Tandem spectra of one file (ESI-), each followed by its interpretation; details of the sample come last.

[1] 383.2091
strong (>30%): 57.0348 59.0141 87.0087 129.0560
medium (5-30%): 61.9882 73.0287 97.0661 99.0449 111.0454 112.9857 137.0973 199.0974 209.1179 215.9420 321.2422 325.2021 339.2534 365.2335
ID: Ion formula probably C20H31O7-. This scan alone may not settle the call. (p = 0.81) The spectrum may be mixed. Retention time: 2.0 min. Energy setting: 28.
Fragment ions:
325.2021 C18H29O5- (loss of C2H2O2)
209.1179 C12H17O3-
199.0974 C10H15O4-
137.0973 C9H13O-
129.0560 C6H9O3-
111.0454 C6H7O2-
99.0449 C5H7O2-
97.0661 C6H9O-
87.0087 C3H3O3-
73.0287 C3H5O2-
59.0141 C2H3O2-
57.0348 C3H5O-

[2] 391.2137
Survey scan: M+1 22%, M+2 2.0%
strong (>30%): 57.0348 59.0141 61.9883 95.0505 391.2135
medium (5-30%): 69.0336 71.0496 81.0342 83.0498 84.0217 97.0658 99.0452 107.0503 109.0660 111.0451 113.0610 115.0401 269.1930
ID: Ion formula probably C22H31O6-. (p = 0.76). Retention time: 2.0 min. Energy setting: 28.
Fragment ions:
391.2135 C22H31O6- precursor
115.0401 C5H7O3-
113.0610 C6H9O2-
111.0451 C6H7O2-
109.0660 C7H9O-
107.0503 C7H7O-
99.0452 C5H7O2-
97.0658 C6H9O-
95.0505 C6H7O-
83.0498 C5H7O-
81.0342 C5H5O-
71.0496 C4H7O-
59.0141 C2H3O2-
57.0348 C3H5O-

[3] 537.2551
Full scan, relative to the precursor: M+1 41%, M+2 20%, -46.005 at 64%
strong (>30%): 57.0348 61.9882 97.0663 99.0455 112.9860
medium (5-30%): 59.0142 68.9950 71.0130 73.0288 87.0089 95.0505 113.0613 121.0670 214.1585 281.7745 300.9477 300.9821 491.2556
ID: Small ions: 113.0613 C6H9O2-, 99.0455 C5H7O2-, 97.0663 C6H9O-, 95.0505 C6H7O-, 87.0089 C3H3O3-, 59.0142 C2H3O2-, 57.0348 C3H5O-. No formula scored well. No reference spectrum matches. Retention time: 2.0 min. Energy setting: 28.

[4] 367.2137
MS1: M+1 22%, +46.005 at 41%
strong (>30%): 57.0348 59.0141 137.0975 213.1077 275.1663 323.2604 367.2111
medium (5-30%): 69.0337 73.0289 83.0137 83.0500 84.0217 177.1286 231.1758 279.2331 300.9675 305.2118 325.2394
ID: Ion formula probably C20H31O6-. This scan alone may not settle the call. (p = 0.78). Retention time: 2.0 min. Energy setting: 28.
Fragment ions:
367.2111 C20H31O6- precursor
305.2118 C19H29O3- (loss of CH2O3)
279.2331 C18H31O2- (loss of C2O4)
275.1663 C17H23O3- (loss of C3H8O3)
231.1758 C16H23O-
177.1286 C12H17O-
137.0975 C9H13O-
83.0500 C5H7O-
83.0137 C4H3O2-
73.0289 C3H5O2-
69.0337 C4H5O-
59.0141 C2H3O2-
57.0348 C3H5O-

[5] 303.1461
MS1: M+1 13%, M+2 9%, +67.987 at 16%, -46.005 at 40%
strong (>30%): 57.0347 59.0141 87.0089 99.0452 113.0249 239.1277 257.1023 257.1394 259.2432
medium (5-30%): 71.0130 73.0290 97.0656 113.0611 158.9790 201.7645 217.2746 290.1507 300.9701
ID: Ion formula probably C14H23O7-. (p = 0.51). Retention time: 2.0 min. Energy setting: 28.
Fragment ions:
257.1394 C13H21O5- (loss of CH2O2)
257.1023 C12H17O6- (loss of C2H6O)
113.0611 C6H9O2-
113.0249 C5H5O3-
99.0452 C5H7O2-
97.0656 C6H9O-
87.0089 C3H3O3-
73.0290 C3H5O2-
71.0130 C3H3O2-
59.0141 C2H3O2-
57.0347 C3H5O-

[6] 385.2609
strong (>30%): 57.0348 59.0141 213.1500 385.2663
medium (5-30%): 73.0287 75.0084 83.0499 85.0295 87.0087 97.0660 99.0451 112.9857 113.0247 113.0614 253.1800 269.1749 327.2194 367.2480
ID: Tentative formulas, best first: C21H37O6-, score 0.86. Top candidate: [M-H]- of C21H38O6. Assuming C21H37O6-: assigned ions: 367.2480 C21H35O5-, 327.2194 C18H31O5-, 213.1500 C12H21O3-, 113.0614 C6H9O2-, 113.0247 C5H5O3-, 99.0451 C5H7O2-, 97.0660 C6H9O-, 87.0087 C3H3O3-, 85.0295 C4H5O2-, 83.0499 C5H7O-, 75.0084 C2H3O3-, 73.0287 C3H5O2-, 59.0141 C2H3O2-, 57.0348 C3H5O-. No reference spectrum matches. The spectrum may be mixed. Retention time: 2.0 min. Energy setting: 28.

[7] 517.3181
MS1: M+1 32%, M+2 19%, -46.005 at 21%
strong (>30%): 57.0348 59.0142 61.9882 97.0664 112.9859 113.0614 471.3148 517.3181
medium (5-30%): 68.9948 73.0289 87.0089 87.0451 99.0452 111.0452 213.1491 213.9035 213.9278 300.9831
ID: Small ions: 113.0614 C6H9O2-, 111.0452 C6H7O2-, 99.0452 C5H7O2-, 97.0664 C6H9O-, 87.0451 C4H7O2-, 87.0089 C3H3O3-, 59.0142 C2H3O2-, 57.0348 C3H5O-. No formula scored well. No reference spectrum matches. Retention time: 2.0 min. Energy setting: 28.

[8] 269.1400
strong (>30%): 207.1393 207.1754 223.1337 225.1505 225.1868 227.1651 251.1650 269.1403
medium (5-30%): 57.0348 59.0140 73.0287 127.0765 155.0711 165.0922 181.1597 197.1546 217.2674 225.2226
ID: Ion formula probably C14H21O5-. This scan alone may not settle the call. (p = 0.82) The spectrum may be mixed. Retention time: 2.0 min. Energy setting: 28.
Fragment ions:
269.1403 C14H21O5- precursor
225.1505 C13H21O3- (loss of CO2)
223.1337 C13H19O3- (loss of CH2O2)
207.1393 C13H19O2- (loss of CH2O3)
197.1546 C12H21O2- (loss of C2O3)
181.1597 C12H21O- (loss of C2O4)
165.0922 C10H13O2-
155.0711 C8H11O3-
127.0765 C7H11O2-
73.0287 C3H5O2-
59.0140 C2H3O2-
57.0348 C3H5O-

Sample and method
Sample origin: Mus musculus
Instrument: Thermo Q Exactive HF hybrid Orbitrap
Material: liver
Medium: standard chow diet
Dataset: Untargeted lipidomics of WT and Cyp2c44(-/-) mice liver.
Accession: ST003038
